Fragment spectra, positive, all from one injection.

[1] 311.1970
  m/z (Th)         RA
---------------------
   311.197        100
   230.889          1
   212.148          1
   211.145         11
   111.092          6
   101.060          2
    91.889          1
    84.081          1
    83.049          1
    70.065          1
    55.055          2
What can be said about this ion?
Best ion formula, uncertain: C16H27N2O4+. This scan alone may not settle the call. Elutes at 2.2 min.
Assigned peaks: 311.197 C16H27N2O4+ (precursor); 211.145 C11H19N2O2+; 111.092 C6H11N2+; 101.060 C5H9O2+; 84.081 C5H10N+; 83.049 C5H7O+; 70.065 C4H8N+; 55.055 C4H7+

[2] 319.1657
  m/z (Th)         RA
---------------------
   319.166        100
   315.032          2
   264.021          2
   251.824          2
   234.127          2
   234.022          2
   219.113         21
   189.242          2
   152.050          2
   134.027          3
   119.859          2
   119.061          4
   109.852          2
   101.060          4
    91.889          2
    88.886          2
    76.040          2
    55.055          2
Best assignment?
C17H23N2O4+; most likely C17H22N2O4 as [M+H]+. No structure assigned. Elutes at 2.2 min.
Assigned peaks: 319.166 C17H23N2O4+ (precursor); 219.113 C12H15N2O2+; 152.050 C11H6N+; 119.061 C7H7N2+; 101.060 C5H9O2+; 76.040 C2H6NO2+; 55.055 C4H7+

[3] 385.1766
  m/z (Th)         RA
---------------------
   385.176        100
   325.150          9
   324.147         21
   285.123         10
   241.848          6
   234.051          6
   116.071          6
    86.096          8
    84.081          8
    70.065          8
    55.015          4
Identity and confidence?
Best ion formula, uncertain: C21H25N2O5+. Elutes at 2.2 min.
Assigned peaks: 385.176 C21H25N2O5+ (precursor); 324.147 C19H20N2O3+•; 285.123 C16H17N2O3+; 116.071 C5H10NO2+; 86.096 C5H12N+; 84.081 C5H10N+; 70.065 C4H8N+

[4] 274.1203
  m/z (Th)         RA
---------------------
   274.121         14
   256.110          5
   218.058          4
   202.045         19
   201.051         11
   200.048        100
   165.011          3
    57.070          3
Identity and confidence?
Best ion formula, uncertain: C13H21ClNO3+. Elutes at 2.3 min.
Assigned peaks: 274.121 C13H21ClNO3+ (precursor); 256.110 C13H19ClNO2+ loss of H2O; 200.048 C9H11ClNO2+ loss of C4H10O
Chance of each structure for C13H20ClNO3 [M+H]+: 0.09 CC(C)(C)NCC(O)c1cc(Cl)c(O)c(CO)c1; 0.03 CC(C)(C)NCC(O)c1ccc(O)c(CO)c1Cl; 0.88 something else

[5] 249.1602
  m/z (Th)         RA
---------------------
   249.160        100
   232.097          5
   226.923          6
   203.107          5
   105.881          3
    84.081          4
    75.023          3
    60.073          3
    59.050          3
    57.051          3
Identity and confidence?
Best ion formula, uncertain: C14H21N2O2+. This scan alone may not settle the call. Elutes at 2.3 min.

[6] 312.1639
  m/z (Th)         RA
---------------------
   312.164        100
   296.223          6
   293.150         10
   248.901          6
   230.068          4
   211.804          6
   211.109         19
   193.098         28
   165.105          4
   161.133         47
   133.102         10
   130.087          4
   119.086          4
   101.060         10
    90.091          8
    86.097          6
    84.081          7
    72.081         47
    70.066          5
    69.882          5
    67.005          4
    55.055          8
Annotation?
Fragments with one fitting formula: 161.133 C12H17+, 133.102 C10H13+, 130.087 C6H12NO2+, 119.086 C9H11+, 101.060 C5H9O2+, 90.091 C4H12NO+, 86.097 C5H12N+, 84.081 C5H10N+, 72.081 C4H10N+, 70.066 C4H8N+, 55.055 C4H7+. No confident formula. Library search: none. Elutes at 2.3 min.

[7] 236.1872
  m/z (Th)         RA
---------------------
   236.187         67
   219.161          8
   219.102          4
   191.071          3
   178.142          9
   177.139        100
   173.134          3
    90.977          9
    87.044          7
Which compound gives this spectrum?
Best ion formula, uncertain: C12H22N5+. The call may need more than this one scan. Elutes at 2.3 min.
Assigned peaks: 236.187 C12H22N5+ (precursor); 219.161 C12H19N4+ loss of NH3; 177.139 C11H17N2+ loss of CH5N3

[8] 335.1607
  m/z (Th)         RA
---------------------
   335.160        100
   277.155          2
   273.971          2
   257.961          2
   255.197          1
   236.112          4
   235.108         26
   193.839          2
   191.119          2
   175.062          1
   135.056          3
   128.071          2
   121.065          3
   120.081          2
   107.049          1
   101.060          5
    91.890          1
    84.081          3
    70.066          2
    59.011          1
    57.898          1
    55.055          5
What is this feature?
Best ion formula, uncertain: C17H23N2O5+. This scan alone may not settle the call. Elutes at 2.4 min.
Assigned peaks: 335.160 C17H23N2O5+ (precursor); 277.155 C15H21N2O3+ loss of C2H2O2; 235.108 C12H15N2O3+; 191.119 C11H15N2O+; 135.056 C7H7N2O+; 128.071 C6H10NO2+; 121.065 C8H9O+; 120.081 C8H10N+; 107.049 C7H7O+; 101.060 C5H9O2+; 84.081 C5H10N+; 70.066 C4H8N+; 55.055 C4H7+

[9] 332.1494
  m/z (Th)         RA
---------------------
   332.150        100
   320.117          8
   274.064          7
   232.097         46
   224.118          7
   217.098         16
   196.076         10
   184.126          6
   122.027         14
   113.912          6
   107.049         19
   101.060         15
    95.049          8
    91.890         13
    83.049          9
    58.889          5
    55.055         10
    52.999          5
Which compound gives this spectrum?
Fragments with one fitting formula: 107.049 C7H7O+, 101.060 C5H9O2+, 95.049 C6H7O+, 83.049 C5H7O+, 55.055 C4H7+. No confident formula. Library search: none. Elutes at 2.4 min.

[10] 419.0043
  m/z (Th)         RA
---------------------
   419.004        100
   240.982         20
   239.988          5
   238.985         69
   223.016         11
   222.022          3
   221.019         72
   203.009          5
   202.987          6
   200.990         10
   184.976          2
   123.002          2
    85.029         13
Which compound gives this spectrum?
Likely Sucralose, OCC1OC(OC2(CCl)OC(CCl)C(O)C2O)C(O)C(O)C1Cl or a close isomer (C12H19Cl3O8, [M+Na]+). Class: Organooxygen compounds. Elutes at 2.4 min.
Assigned peaks: 419.004 C12H19Cl3NaO8+ (precursor); 240.982 C11H7Cl2O2+; 238.985 C6H10Cl2NaO4+; 223.016 C11H8ClO3+; 221.019 C6H11ClNaO5+; 203.009 C6H9ClNaO4+; 85.029 C4H5O2+
Chance of each structure for C12H19Cl3O8 [M+Na]+: 0.88 Sucralose, OCC1OC(OC2(CCl)OC(CCl)C(O)C2O)C(O)C(O)C1Cl; 0.12 something else

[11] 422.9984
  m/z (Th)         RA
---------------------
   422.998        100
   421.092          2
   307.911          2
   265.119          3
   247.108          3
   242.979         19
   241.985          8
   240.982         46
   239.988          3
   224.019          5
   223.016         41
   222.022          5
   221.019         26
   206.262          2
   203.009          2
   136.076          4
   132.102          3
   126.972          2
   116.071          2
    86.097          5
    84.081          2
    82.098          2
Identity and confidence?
Fragments with one fitting formula: 136.076 C8H10NO+, 132.102 C6H14NO2+, 86.097 C5H12N+, 84.081 C5H10N+. No confident formula. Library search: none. Elutes at 2.4 min.

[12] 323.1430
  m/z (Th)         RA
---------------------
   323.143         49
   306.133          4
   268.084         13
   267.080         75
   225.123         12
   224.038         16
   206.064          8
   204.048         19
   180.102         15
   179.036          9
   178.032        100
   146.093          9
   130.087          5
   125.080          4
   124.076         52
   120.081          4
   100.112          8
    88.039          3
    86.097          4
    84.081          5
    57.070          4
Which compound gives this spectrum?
C16H23N2O3S+; most likely C16H22N2O3S as [M+H]+. No structure assigned. This scan alone may not settle the call. Elutes at 2.4 min.
Assigned peaks: 323.143 C16H23N2O3S+ (precursor); 267.080 C12H15N2O3S+ loss of C4H8; 225.123 C11H17N2O3+ loss of C5H6S; 224.038 C10H10NO3S+ loss of C6H13N; 206.064 C11H12NOS+; 204.048 C11H10NOS+; 180.102 C10H14NO2+; 178.032 C9H8NOS+; 130.087 C6H12NO2+; 124.076 C7H10NO+; 100.112 C6H14N+; 84.081 C5H10N+

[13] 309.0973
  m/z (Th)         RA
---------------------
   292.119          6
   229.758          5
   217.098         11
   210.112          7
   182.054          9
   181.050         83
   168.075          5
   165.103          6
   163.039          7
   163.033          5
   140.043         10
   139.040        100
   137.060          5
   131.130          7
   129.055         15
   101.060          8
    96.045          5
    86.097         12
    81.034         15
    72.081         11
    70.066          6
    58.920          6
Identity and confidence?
Fragments with one fitting formula: 139.040 C7H7O3+, 137.060 C8H9O2+, 131.130 C5H15N4+, 129.055 C6H9O3+, 101.060 C5H9O2+, 96.045 C5H6NO+, 86.097 C5H12N+, 81.034 C5H5O+, 72.081 C4H10N+, 70.066 C4H8N+. No confident formula. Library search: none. Elutes at 2.5 min.

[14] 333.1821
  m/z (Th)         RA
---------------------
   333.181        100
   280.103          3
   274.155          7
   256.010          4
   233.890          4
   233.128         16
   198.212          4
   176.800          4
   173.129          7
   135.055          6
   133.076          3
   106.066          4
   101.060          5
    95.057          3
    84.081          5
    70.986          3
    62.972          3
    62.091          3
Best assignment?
Fragments with one fitting formula: 173.129 C8H17N2O2+, 133.076 C8H9N2+, 106.066 C7H8N+, 101.060 C5H9O2+, 84.081 C5H10N+. No confident formula. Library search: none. Elutes at 2.5 min.

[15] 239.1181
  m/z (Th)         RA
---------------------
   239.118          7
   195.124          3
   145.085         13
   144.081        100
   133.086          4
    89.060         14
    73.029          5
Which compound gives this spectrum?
C15H15N2O+; most likely C15H14N2O as [M+H]+. No structure assigned. This scan alone may not settle the call. Elutes at 2.5 min.
Assigned peaks: 239.118 C15H15N2O+ (precursor); 144.081 C10H10N+ loss of C5H5NO

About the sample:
Organism: Homo sapiens
MS platform: Q Exactive
Preparation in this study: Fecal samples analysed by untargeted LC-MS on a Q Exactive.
Material: feces
Clinical group: inflammatory bowel disease
Data set: IBD Stool Samples Metabolomics
Keywords: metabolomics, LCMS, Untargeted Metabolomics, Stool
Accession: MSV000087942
